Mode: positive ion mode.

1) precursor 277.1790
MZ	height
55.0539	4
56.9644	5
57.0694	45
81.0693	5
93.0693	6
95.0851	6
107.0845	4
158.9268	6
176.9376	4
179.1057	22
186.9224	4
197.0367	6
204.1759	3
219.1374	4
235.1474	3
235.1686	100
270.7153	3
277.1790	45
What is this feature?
Ion C17H25O3+, likely [M+H]+ of C17H24O3; structure open. Observed at 306 s.
Peak assignments: m/z 57.0694 C4H9+; m/z 81.0693 C6H9+; m/z 93.0693 C7H9+; m/z 95.0851 C7H11+; m/z 107.0845 C8H11+; m/z 179.1057 C11H15O2+; m/z 235.1686 C15H23O2+; m/z 277.1790 C17H25O3+ (precursor)
Chance of each structure for C17H24O3 [M+H]+: (2,6-ditert-butyl-4-formylphenyl) acetate, CC(=O)Oc1c(C(C)(C)C)cc(C=O)cc1C(C)(C)C 29%; (2,4-ditert-butyl-6-formylphenyl) acetate, CC(=O)Oc1c(C=O)cc(C(C)(C)C)cc1C(C)(C)C 5%; (3,6-ditert-butyl-2-formylphenyl) acetate, CC(=O)Oc1c(C(C)(C)C)ccc(C(C)(C)C)c1C=O 3%; CC(=O)OC=C1C=C(C(C)(C)C)C(=O)C(C(C)(C)C)=C1 3%; none of these 60%

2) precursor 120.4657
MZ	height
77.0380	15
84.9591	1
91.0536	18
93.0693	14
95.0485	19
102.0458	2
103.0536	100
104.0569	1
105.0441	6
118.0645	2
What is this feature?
Unassigned. Observed at 307 s.

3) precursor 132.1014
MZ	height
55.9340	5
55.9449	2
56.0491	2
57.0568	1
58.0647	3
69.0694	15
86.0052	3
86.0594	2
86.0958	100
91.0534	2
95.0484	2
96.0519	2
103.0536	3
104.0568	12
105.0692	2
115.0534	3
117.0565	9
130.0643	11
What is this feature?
[M+H]+ of C6H13NO2; a weak lead is Isoleucine, CCC(C)C(N)C(=O)O or something close to it. Observed at 309 s.
Peak assignments: m/z 69.0694 C5H9+; m/z 86.0958 C5H12N+
Chance of each structure for C6H13NO2 [M+H]+: Isoleucine, CCC(C)C(N)C(=O)O 53%; Leucine, CC(C)CC(N)C(=O)O 5%; none of these 42%

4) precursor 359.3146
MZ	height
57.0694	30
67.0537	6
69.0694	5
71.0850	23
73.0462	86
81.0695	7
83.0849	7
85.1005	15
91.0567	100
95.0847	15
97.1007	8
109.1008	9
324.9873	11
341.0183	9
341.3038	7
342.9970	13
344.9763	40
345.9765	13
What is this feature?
Composition C21H43O4+; not identified further. Much of the strong signal is not assigned to this ion. Observed at 309 s.

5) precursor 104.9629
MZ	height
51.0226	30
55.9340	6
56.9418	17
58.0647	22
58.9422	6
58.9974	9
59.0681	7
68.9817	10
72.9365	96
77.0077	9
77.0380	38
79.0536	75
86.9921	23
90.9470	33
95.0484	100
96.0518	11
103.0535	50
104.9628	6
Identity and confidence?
Losses from the precursor: CH4O to 72.9365. Observed at 310 s.

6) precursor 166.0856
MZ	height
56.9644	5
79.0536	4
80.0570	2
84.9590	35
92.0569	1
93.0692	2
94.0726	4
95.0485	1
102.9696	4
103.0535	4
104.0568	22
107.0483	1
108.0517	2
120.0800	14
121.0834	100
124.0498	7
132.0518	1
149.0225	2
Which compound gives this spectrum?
Tentative composition C9H12NO2+. Much of the strong signal is not assigned to this ion. Observed at 311 s.

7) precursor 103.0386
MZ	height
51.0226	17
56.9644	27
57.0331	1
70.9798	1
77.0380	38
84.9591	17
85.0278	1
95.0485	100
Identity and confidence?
Tentative composition C4H7O3+. This spectrum alone may not be enough to confirm it. Much of the strong signal is not assigned to this ion. Observed at 311 s.

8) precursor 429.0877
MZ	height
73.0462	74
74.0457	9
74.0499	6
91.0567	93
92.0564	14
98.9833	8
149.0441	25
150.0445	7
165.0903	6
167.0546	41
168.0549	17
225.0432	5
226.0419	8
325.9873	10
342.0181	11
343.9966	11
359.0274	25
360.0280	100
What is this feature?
Likely siloxane background ion. This scan alone may not settle the call. Observed at 311 s.

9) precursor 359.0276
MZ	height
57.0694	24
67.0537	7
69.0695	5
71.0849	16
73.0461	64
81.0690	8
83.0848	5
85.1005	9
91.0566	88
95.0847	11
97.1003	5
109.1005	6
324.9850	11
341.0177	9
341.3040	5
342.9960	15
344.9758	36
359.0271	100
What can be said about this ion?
Small ions: 109.1005 C8H13+, 97.1003 C7H13+, 95.0847 C7H11+, 85.1005 C6H13+, 83.0848 C6H11+, 81.0690 C6H9+, 71.0849 C5H11+, 69.0695 C5H9+, 67.0537 C5H7+, 57.0694 C4H9+. Observed at 311 s.

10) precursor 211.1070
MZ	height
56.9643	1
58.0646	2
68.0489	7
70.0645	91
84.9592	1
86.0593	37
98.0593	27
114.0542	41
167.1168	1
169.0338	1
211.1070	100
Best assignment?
[M+H]+ of C10H14N2O3; a weak lead is Cyclic-Pro-hyp, O=C1C2CC(O)CN2C(=O)C2CCCN12 or something close to it. Observed at 313 s.
Peak assignments: m/z 68.0489 C4H6N+; m/z 70.0645 C4H8N+; m/z 86.0593 C4H8NO+; m/z 98.0593 C5H8NO+; m/z 114.0542 C5H8NO2+; m/z 211.1070 C10H15N2O3+ (precursor)
Chance of each structure for C10H14N2O3 [M+H]+: Cyclic-Pro-hyp, O=C1C2CC(O)CN2C(=O)C2CCCN12 60%; none of these 40%

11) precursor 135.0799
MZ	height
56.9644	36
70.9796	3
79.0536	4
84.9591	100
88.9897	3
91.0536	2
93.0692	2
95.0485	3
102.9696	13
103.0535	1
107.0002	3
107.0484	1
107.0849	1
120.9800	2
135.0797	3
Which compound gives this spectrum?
Composition C9H11O+; not identified further. This scan alone may not settle the call. Much of the strong signal is not assigned to this ion. Observed at 313 s.

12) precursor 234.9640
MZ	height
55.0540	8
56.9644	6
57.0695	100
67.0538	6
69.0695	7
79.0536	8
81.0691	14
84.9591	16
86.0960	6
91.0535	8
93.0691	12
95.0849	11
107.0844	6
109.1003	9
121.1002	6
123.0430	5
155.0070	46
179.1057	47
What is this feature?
Losses from the precursor: SO3 to 155.0070. Observed at 313 s.

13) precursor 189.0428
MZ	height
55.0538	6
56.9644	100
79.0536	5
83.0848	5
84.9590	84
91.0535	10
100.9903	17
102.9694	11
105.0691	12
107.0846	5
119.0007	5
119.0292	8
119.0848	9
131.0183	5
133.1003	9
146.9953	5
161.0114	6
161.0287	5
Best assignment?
Reads as calcium adduct ion (CaC6H13O4+). This scan alone may not settle the call. Observed at 314 s.

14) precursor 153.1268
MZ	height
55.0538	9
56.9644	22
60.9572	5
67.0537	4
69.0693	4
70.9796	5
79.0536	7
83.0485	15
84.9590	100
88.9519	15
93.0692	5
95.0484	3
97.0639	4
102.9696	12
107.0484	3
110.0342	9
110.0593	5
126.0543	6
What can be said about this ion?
Ion C10H17O+, likely [M+H]+ of C10H16O; structure open. Much of the strong signal is not assigned to this ion. Observed at 314 s.

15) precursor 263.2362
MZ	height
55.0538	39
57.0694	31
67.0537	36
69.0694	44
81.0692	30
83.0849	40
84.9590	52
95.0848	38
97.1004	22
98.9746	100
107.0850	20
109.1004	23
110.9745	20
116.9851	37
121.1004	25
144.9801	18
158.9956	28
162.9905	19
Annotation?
Tentative composition C18H31O+. Observed at 314 s.
Peak assignments: m/z 55.0538 C4H7+; m/z 57.0694 C4H9+; m/z 67.0537 C5H7+; m/z 69.0694 C5H9+; m/z 81.0692 C6H9+; m/z 83.0849 C6H11+; m/z 95.0848 C7H11+; m/z 97.1004 C7H13+; m/z 107.0850 C8H11+; m/z 109.1004 C8H13+; m/z 121.1004 C9H13+

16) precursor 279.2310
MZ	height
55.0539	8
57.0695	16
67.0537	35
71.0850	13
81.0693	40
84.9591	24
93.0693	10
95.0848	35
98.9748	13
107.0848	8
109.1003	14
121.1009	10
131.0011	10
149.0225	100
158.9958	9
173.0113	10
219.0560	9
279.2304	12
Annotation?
Composition C18H31O2+; not identified further. Likely class: Fatty Acyls. Observed at 314 s.
Peak assignments: m/z 55.0539 C4H7+; m/z 57.0695 C4H9+; m/z 67.0537 C5H7+; m/z 71.0850 C5H11+; m/z 81.0693 C6H9+; m/z 93.0693 C7H9+; m/z 95.0848 C7H11+; m/z 107.0848 C8H11+; m/z 109.1003 C8H13+; m/z 121.1009 C9H13+; m/z 279.2304 C18H31O2+ (precursor)

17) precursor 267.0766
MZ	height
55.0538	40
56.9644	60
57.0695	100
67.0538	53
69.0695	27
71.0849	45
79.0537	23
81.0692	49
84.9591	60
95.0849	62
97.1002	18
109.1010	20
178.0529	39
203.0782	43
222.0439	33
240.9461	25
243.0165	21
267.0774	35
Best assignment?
Small ions: 97.1002 C7H13+, 95.0849 C7H11+, 81.0692 C6H9+, 79.0537 C6H7+, 71.0849 C5H11+, 69.0695 C5H9+, 67.0538 C5H7+, 57.0695 C4H9+, 55.0538 C4H7+. Observed at 315 s.

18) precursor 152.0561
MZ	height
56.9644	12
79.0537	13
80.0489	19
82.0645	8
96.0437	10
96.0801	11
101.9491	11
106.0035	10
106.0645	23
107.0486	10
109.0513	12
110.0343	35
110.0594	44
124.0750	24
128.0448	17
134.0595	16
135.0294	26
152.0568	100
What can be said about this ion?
Composition C5H6N5O+; not identified further. Observed at 315 s.

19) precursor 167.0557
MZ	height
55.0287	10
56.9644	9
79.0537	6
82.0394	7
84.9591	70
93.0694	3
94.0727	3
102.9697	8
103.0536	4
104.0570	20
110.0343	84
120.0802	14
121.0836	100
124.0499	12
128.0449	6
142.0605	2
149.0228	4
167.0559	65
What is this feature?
[M+H]+ of C6H6N4O2, probably 1-Methylxanthine, Cn1c(=O)[nH]c2nc[nH]c2c1=O. Much of the strong signal is not assigned to this ion. Observed at 315 s.

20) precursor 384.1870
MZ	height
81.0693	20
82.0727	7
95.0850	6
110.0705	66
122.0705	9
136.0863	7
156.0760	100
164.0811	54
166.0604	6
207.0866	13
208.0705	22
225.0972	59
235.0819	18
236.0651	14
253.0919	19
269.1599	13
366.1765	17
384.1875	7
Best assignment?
[M+H]+ of C16H25N5O6; a weak lead is CC(C)CC(NC(=O)C(Cc1cnc[nH]1)NC(=O)C(N)CC(=O)O)C(=O)O or something close to it. Observed at 315 s.
Peak assignments: m/z 81.0693 C6H9+; m/z 95.0850 C7H11+; m/z 110.0705 C5H8N3+; m/z 122.0705 C6H8N3+; m/z 136.0863 C7H10N3+; m/z 156.0760 C6H10N3O2+; m/z 164.0811 C8H10N3O+; m/z 166.0604 C7H8N3O2+; m/z 207.0866 C9H11N4O2+; m/z 208.0705 C9H10N3O3+; m/z 225.0972 C9H13N4O3+; m/z 236.0651 C10H10N3O4+; m/z 253.0919 C10H13N4O4+; m/z 384.1875 C16H26N5O6+ (precursor)

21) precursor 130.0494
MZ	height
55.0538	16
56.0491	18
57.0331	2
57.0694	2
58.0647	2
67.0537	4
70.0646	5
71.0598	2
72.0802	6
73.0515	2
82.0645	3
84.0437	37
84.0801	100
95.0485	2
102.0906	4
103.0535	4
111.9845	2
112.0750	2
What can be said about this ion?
Ion C5H8NO3+, likely [M+H]+ of C5H7NO3; structure open. Much of the strong signal is not assigned to this ion. Observed at 315 s.

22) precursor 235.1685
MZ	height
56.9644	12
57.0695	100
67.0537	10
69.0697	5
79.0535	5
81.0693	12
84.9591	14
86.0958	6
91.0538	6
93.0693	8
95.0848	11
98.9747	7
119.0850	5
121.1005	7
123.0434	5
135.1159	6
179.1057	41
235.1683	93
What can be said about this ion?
[M+H]+ of C15H22O2; a weak lead is 3,5-Ditert-butyl-4-hydroxybenzaldehyde, CC(C)(C)c1cc(C=O)cc(C(C)(C)C)c1O or something close to it. Observed at 315 s.
Peak assignments: m/z 57.0695 C4H9+; m/z 67.0537 C5H7+; m/z 69.0697 C5H9+; m/z 79.0535 C6H7+; m/z 81.0693 C6H9+; m/z 91.0538 C7H7+; m/z 93.0693 C7H9+; m/z 95.0848 C7H11+; m/z 119.0850 C9H11+; m/z 121.1005 C9H13+; m/z 123.0434 C7H7O2+; m/z 135.1159 C10H15+; m/z 179.1057 C11H15O2+; m/z 235.1683 C15H23O2+ (precursor)
Chance of each structure for C15H22O2 [M+H]+: 3,5-Ditert-butyl-4-hydroxybenzaldehyde, CC(C)(C)c1cc(C=O)cc(C(C)(C)C)c1O 36%; 3,5-Di-tert-butylsalicylaldehyde, CC(C)(C)c1cc(C=O)c(O)c(C(C)(C)C)c1 12%; none of these 52%

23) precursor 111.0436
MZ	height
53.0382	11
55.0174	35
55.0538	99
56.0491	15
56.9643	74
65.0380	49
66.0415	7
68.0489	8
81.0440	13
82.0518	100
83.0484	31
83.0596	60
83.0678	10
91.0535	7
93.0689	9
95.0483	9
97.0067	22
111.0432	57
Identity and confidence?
Ion C6H7O2+, likely [M+H]+ of C6H6O2; structure open. Observed at 315 s.

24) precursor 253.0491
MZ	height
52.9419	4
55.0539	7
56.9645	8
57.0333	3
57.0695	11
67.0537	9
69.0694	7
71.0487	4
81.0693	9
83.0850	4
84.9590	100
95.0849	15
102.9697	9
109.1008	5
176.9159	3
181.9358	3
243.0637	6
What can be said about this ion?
Small ions: 69.0694 C5H9+, 67.0537 C5H7+, 57.0695 C4H9+, 55.0539 C4H7+. Observed at 316 s.

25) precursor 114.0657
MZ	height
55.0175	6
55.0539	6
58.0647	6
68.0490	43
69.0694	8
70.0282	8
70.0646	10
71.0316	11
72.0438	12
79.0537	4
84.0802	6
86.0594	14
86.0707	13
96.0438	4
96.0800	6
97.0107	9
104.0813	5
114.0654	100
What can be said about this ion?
Ion C4H8N3O+, likely [M+H]+ of C4H7N3O; structure open. Observed at 316 s.

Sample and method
Organism or sample type: Homo sapiens
Acquired on: Orbitrap Fusion Lumos
Method: C18 HSS T3, positive mode
Extract: cold ethanol protein precipitation
Material: plasma (NIST RM 8231 suite)
Group: suite 1 material C
Project: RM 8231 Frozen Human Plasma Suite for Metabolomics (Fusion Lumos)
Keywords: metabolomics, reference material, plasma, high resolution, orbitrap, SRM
